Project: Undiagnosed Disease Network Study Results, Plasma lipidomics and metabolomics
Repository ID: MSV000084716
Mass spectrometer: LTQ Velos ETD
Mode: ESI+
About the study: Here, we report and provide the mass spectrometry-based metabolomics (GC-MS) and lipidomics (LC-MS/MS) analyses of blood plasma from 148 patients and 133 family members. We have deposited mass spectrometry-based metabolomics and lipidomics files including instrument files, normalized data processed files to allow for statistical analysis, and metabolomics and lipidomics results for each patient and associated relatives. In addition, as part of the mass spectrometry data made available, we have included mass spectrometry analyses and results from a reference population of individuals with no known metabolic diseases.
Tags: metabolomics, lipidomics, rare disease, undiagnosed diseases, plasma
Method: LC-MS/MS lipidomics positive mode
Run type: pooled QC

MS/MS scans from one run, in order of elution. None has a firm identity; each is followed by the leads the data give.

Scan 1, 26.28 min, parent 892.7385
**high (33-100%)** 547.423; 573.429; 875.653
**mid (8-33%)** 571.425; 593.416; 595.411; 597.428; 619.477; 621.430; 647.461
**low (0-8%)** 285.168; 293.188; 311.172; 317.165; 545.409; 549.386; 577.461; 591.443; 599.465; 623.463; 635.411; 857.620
Ion formula probably C57H98NO6+.

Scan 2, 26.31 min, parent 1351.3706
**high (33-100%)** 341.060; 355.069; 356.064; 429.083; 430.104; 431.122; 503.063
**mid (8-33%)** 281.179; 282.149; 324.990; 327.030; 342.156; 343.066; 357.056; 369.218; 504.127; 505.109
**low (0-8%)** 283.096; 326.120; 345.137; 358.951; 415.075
Reads as siloxane background ion. A better scan would help confirm this. Estimated probability 0.93.

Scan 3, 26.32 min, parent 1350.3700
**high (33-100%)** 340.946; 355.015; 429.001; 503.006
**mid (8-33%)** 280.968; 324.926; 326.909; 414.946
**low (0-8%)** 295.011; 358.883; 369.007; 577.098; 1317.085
Reads as siloxane background ion. A better scan would help confirm this. Estimated probability 0.93.

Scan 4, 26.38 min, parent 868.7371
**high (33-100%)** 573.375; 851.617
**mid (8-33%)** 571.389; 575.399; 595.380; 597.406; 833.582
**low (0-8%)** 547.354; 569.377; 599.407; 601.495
Ion formula probably C55H98NO6+. Some main peaks are unassigned, so the spectrum may be mixed.

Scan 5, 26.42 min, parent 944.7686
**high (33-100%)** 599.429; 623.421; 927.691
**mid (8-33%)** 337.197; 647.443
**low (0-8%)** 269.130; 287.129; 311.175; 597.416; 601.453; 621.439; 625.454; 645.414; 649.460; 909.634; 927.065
Ion formula probably C61H102NO6+.

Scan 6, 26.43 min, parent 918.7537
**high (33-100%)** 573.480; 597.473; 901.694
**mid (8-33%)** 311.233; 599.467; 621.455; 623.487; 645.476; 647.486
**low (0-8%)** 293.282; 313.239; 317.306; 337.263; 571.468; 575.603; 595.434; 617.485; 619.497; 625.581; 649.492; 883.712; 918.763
Ion formula C59H100NO6+; adduct and structure open.

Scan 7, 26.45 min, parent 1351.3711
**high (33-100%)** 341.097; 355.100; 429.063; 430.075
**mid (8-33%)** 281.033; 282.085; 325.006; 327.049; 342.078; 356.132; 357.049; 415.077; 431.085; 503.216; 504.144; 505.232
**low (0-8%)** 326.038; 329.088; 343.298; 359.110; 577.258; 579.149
Reads as siloxane background ion. A better scan would help confirm this. Estimated probability 0.93.

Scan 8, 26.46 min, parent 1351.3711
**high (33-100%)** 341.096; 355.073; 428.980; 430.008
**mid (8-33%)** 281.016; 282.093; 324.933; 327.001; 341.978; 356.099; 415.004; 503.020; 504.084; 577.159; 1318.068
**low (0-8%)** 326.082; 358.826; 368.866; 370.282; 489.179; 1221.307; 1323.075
Reads as siloxane background ion. A better scan would help confirm this. Estimated probability 0.93.

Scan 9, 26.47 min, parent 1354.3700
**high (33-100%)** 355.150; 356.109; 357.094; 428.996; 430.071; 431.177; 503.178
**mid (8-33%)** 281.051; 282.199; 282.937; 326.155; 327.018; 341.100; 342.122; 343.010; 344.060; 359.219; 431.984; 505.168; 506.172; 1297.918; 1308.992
Reads as siloxane background ion. A better scan would help confirm this. Estimated probability 0.93.

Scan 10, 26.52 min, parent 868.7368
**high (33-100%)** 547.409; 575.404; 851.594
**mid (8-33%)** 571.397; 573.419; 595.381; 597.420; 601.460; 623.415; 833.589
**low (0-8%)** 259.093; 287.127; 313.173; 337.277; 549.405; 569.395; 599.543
Ion formula probably C55H98NO6+. Some main peaks are unassigned, so the spectrum may be mixed.

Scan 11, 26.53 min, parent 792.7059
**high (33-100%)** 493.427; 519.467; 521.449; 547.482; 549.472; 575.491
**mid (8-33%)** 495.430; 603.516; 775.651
Ion formula C49H94NO6+; adduct and structure open.

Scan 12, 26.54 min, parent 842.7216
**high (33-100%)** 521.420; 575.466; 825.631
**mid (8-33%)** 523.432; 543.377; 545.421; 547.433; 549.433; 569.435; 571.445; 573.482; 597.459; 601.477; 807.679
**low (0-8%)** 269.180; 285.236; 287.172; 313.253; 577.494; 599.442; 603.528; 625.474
Ion formula probably C53H96NO6+.

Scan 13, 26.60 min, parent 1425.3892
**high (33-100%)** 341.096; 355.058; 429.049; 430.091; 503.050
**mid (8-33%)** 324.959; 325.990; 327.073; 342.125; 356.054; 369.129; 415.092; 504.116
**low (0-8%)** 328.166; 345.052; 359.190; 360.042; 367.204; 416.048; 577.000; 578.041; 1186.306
Reads as siloxane background ion. A better scan would help confirm this. Estimated probability 0.93.

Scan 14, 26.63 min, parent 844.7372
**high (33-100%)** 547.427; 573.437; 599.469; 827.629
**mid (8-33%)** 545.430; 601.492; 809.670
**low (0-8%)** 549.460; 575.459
Ion formula probably C53H98NO6+. A better scan would help confirm this.

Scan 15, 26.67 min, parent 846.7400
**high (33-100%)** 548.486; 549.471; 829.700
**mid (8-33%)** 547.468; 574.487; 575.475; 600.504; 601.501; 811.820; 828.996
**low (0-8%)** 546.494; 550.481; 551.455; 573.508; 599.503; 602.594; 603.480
Ion formula probably C53H98NO6+. The selected precursor is its M+2 isotope peak.

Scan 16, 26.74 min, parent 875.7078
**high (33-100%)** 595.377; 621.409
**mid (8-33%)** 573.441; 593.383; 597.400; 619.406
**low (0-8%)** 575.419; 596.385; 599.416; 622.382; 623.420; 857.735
Ion formula C55H96NaO6+; adduct and structure open. A better scan would help confirm this.

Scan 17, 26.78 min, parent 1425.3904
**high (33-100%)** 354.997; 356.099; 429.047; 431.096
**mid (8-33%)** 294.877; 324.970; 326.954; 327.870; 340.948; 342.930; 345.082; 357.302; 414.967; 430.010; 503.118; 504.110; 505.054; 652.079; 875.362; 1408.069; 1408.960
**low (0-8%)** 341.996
Reads as siloxane background ion. A better scan would help confirm this. Estimated probability 0.93.

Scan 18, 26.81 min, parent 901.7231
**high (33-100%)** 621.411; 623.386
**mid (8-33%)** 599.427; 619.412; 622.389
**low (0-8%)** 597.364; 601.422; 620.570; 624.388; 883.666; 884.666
Ion formula probably C57H98NaO6+.
Assigned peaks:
  599.427 C35H60NaO6+
  601.422 C38H58NaO4+
  621.411 C37H58NaO6+

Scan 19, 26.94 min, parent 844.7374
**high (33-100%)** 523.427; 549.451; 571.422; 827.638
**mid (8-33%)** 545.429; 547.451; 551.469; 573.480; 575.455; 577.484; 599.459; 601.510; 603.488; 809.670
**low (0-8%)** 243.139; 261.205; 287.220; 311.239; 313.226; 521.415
Ion formula probably C53H98NO6+. Some main peaks are unassigned, so the spectrum may be mixed.

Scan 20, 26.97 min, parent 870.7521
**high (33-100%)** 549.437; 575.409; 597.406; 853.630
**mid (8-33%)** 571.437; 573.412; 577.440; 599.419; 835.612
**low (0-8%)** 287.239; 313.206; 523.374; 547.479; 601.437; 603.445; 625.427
Ion formula probably C55H100NO6+. Some main peaks are unassigned, so the spectrum may be mixed.

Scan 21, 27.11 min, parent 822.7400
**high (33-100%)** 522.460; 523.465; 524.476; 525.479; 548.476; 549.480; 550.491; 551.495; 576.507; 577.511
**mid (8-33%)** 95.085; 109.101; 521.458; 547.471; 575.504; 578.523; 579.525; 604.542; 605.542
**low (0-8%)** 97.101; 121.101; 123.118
Ion formula probably C51H98NO6+. The selected precursor is its M+2 isotope peak.

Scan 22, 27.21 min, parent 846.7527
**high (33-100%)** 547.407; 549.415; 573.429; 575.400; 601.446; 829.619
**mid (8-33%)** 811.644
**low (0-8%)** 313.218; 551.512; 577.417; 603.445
Ion formula C53H100NO6+; adduct and structure open. A better scan would help confirm this. Some main peaks are unassigned, so the spectrum may be mixed.
